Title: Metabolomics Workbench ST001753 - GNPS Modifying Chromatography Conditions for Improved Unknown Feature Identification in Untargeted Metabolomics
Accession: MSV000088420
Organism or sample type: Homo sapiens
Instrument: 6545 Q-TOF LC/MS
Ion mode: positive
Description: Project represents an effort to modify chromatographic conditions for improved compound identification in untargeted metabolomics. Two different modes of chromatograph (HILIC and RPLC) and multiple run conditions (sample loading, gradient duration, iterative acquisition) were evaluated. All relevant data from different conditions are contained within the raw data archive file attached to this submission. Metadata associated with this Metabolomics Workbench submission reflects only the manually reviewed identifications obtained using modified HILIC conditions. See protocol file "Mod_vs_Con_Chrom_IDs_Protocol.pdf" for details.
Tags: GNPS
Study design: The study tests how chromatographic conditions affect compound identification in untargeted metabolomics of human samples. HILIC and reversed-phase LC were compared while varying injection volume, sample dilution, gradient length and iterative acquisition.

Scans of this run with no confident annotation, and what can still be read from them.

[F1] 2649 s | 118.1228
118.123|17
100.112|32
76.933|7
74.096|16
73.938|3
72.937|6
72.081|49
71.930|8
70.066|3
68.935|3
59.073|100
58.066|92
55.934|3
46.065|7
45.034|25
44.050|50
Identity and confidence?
Likely N,N-Diethylethanolamine, CCN(CC)CCO (C6H15NO, [M+H]+). Likely class: Organonitrogen compounds. Confidence 0.80.
Assigned peaks: 44.050 = C2H6N+ (C4H10O lost) | 45.034 = C2H5O+ (C4H11N lost) | 46.065 = C2H8N+ (C4H8O lost) | 58.066 = C3H8N+ (C3H8O lost) | 72.081 = C4H10N+ (C2H6O lost) | 74.096 = C4H12N+ (C2H4O lost) | 100.112 = C6H14N+ (H2O lost) | 118.123 = precursor
Structure candidates for C6H15NO [M+H]+, most likely first: N,N-Diethylethanolamine, CCN(CC)CCO (0.80) | other (0.20)

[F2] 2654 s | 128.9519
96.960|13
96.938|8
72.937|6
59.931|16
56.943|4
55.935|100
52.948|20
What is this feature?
Reads as inorganic or metal-containing ion. Confidence 0.80.

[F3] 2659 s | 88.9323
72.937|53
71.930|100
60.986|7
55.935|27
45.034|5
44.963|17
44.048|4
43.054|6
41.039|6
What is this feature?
Reads as inorganic or metal-containing ion. Confidence 0.80.

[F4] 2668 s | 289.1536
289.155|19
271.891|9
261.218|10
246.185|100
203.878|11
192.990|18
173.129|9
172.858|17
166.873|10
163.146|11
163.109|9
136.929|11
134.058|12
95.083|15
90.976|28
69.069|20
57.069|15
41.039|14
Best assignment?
Low-mass fragments fit 69.069 C5H9+, 57.069 C4H9+, 41.039 C3H5+.

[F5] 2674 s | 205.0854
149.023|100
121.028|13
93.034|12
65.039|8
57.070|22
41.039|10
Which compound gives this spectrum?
Likely Monobutyl phthalate, CCCCOC(=O)c1ccccc1C(=O)O (C12H14O4, [M+H-H2O]+). Likely class: Benzene and substituted derivatives. Confidence 0.81.
Assigned peaks: 41.039 = C3H5+ (C9H8O3 lost) | 57.070 = C4H9+ (C8H4O3 lost) | 93.034 = C6H5O+ (C6H8O2 lost) | 121.028 = C7H5O2+ (C5H8O lost) | 149.023 = C8H5O3+ (C4H8 lost)
Structure candidates for C12H14O4 [M+H-H2O]+, most likely first: Monobutyl phthalate, CCCCOC(=O)c1ccccc1C(=O)O (0.81) | other (0.19)

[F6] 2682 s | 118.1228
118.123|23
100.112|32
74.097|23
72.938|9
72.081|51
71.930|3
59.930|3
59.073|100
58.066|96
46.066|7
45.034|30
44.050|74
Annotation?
Likely N,N-Diethylethanolamine, CCN(CC)CCO (C6H15NO, [M+H]+). Likely class: Organonitrogen compounds. Confidence 0.80.
Assigned peaks: 44.050 = C2H6N+ (C4H10O lost) | 45.034 = C2H5O+ (C4H11N lost) | 46.066 = C2H8N+ (C4H8O lost) | 58.066 = C3H8N+ (C3H8O lost) | 72.081 = C4H10N+ (C2H6O lost) | 74.097 = C4H12N+ (C2H4O lost) | 100.112 = C6H14N+ (H2O lost) | 118.123 = precursor
Structure candidates for C6H15NO [M+H]+, most likely first: N,N-Diethylethanolamine, CCN(CC)CCO (0.80) | other (0.20)

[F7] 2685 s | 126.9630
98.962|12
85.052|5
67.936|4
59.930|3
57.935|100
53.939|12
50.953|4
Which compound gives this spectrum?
Reads as inorganic or metal-containing ion. Confidence 0.80.

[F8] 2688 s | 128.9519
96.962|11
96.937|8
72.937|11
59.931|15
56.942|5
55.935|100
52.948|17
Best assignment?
Reads as inorganic or metal-containing ion. Confidence 0.80.

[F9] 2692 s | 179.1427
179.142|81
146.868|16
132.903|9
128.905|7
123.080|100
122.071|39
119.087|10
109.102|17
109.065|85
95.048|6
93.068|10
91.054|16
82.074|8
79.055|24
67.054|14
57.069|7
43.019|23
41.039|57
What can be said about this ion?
Tentative composition C12H19O+. This spectrum alone may not be enough to confirm it. Confidence 0.71.
Assigned peaks: 41.039 = C3H5+ (C9H14O lost) | 43.019 = C2H3O+ (C10H16 lost) | 67.054 = C5H7+ (C7H12O lost) | 91.054 = C7H7+ (C5H12O lost) | 109.065 = C7H9O+ (C5H10 lost) | 109.102 = C8H13+ (C4H6O lost) | 123.080 = C8H11O+ (C4H8 lost) | 179.142 = precursor

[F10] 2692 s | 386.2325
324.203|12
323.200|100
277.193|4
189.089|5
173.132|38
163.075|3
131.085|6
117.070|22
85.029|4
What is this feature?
Tentatively CC(C(=O)O)c1ccc(CCCCCc2ccc(C(C)C(=O)O)cc2)cc1 (C23H28O4, [M+NH4]+). Likely class: Prenol lipids. Confidence 0.54.
Assigned peaks: 117.070 = C9H9+ | 131.085 = C10H11+ | 173.132 = C13H17+ | 277.193 = C21H25+ (C2H7NO4 lost) | 323.200 = C22H27O2+ (CH5NO2 lost)
Structure candidates for C23H28O4 [M+NH4]+, most likely first: CC(C(=O)O)c1ccc(CCCCCc2ccc(C(C)C(=O)O)cc2)cc1 (0.54) | 2-[4-[7-[4-(carboxymethyl)phenyl]heptyl]phenyl]acetic acid, O=C(O)Cc1ccc(CCCCCCCc2ccc(CC(=O)O)cc2)cc1 (0.09) | CC(C(=O)O)c1ccc(CC(C)(C)Cc2ccc(C(C)C(=O)O)cc2)cc1 (0.05) | other (0.32)

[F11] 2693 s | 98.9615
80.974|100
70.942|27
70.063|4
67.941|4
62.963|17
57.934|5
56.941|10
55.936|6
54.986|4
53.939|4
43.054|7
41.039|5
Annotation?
Reads as inorganic or metal-containing ion. Confidence 0.80.

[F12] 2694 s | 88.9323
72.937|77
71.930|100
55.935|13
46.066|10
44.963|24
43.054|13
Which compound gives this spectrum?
Reads as inorganic or metal-containing ion. Confidence 0.80.

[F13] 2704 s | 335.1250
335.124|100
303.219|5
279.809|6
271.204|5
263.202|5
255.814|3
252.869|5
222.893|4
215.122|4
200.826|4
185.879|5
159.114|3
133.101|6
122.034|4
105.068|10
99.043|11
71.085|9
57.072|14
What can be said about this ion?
Tentative composition C19H20NaO4+.

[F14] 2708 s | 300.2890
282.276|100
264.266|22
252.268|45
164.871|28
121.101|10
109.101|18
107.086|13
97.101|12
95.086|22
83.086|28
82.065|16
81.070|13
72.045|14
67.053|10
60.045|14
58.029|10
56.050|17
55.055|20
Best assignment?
Composition C18H38NO2+; not identified further. Confidence 1.00.
Assigned peaks: 55.055 = C4H7+ | 56.050 = C3H6N+ | 58.029 = C2H4NO+ | 60.045 = C2H6NO+ | 81.070 = C6H9+ | 82.065 = C5H8N+ | 83.086 = C6H11+ | 95.086 = C7H11+ | 97.101 = C7H13+ | 107.086 = C8H11+ (C10H27NO2 lost) | 109.101 = C8H13+ (C10H25NO2 lost) | 121.101 = C9H13+ (C9H25NO2 lost) | 252.268 = C17H34N+ (CH4O2 lost)

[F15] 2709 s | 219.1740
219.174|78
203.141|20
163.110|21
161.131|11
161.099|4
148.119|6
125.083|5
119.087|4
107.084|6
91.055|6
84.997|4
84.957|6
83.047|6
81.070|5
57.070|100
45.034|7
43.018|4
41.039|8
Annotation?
Tentative composition C15H23O+. This spectrum alone may not be enough to confirm it. Confidence 0.83.
Assigned peaks: 41.039 = C3H5+ (C12H18O lost) | 43.018 = C2H3O+ (C13H20 lost) | 45.034 = C2H5O+ (C13H18 lost) | 57.070 = C4H9+ (C11H14O lost) | 81.070 = C6H9+ (C9H14O lost) | 219.174 = precursor
Structure candidates for C15H22O [M+H]+, most likely first: 3,5-Di-tert-butylbenzaldehyde, CC(C)(C)c1cc(C=O)cc(C(C)(C)C)c1 (0.36) | other (0.64)

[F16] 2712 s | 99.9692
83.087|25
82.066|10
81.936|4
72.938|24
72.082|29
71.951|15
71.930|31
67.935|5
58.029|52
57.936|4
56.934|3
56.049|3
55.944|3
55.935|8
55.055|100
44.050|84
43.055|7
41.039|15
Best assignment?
Unknown.

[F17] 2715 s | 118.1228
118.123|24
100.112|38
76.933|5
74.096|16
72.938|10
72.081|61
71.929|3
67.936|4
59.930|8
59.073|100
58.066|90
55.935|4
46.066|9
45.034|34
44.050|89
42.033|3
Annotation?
Likely N,N-Diethylethanolamine, CCN(CC)CCO (C6H15NO, [M+H]+). Likely class: Organonitrogen compounds. Confidence 0.80.
Assigned peaks: 44.050 = C2H6N+ (C4H10O lost) | 45.034 = C2H5O+ (C4H11N lost) | 46.066 = C2H8N+ (C4H8O lost) | 58.066 = C3H8N+ (C3H8O lost) | 72.081 = C4H10N+ (C2H6O lost) | 74.096 = C4H12N+ (C2H4O lost) | 100.112 = C6H14N+ (H2O lost) | 118.123 = precursor
Structure candidates for C6H15NO [M+H]+, most likely first: N,N-Diethylethanolamine, CCN(CC)CCO (0.80) | other (0.20)

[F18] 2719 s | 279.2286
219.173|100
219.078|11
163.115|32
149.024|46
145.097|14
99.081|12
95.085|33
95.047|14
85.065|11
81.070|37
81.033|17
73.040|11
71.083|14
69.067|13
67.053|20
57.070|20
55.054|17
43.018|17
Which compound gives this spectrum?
Low-mass fragments fit 85.065 C5H9O+, 73.040 C2H5N2O+, 57.070 C4H9+, 55.054 C4H7+, 43.018 C2H3O+.

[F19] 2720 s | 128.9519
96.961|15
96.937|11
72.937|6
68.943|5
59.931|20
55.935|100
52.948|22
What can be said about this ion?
Reads as inorganic or metal-containing ion. Confidence 0.80.

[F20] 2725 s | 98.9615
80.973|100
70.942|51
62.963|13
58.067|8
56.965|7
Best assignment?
Reads as inorganic or metal-containing ion. Confidence 0.80.

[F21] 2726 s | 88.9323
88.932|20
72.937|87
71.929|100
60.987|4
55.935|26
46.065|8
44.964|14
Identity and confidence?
Reads as inorganic or metal-containing ion. Confidence 0.80.

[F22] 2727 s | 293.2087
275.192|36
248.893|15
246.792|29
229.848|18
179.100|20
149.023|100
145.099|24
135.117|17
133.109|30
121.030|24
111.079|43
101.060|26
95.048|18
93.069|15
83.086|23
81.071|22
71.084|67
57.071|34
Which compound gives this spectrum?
Low-mass fragments fit 101.060 C5H9O2+, 93.069 C7H9+, 83.086 C6H11+, 71.084 C5H11+.

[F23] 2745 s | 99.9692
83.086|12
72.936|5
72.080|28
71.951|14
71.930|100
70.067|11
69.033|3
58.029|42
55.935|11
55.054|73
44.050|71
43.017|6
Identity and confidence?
Unknown.

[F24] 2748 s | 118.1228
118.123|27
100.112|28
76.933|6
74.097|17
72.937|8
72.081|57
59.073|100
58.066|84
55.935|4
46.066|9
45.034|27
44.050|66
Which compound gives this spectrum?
Likely N,N-Diethylethanolamine, CCN(CC)CCO (C6H15NO, [M+H]+). Likely class: Organonitrogen compounds. Confidence 0.80.
Assigned peaks: 44.050 = C2H6N+ (C4H10O lost) | 45.034 = C2H5O+ (C4H11N lost) | 46.066 = C2H8N+ (C4H8O lost) | 58.066 = C3H8N+ (C3H8O lost) | 72.081 = C4H10N+ (C2H6O lost) | 74.097 = C4H12N+ (C2H4O lost) | 100.112 = C6H14N+ (H2O lost) | 118.123 = precursor
Structure candidates for C6H15NO [M+H]+, most likely first: N,N-Diethylethanolamine, CCN(CC)CCO (0.80) | other (0.20)

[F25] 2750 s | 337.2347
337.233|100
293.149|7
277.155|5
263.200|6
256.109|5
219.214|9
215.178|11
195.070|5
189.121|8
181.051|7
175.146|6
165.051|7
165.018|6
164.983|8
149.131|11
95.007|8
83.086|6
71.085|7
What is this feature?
Tentative composition C18H34NaO4+.
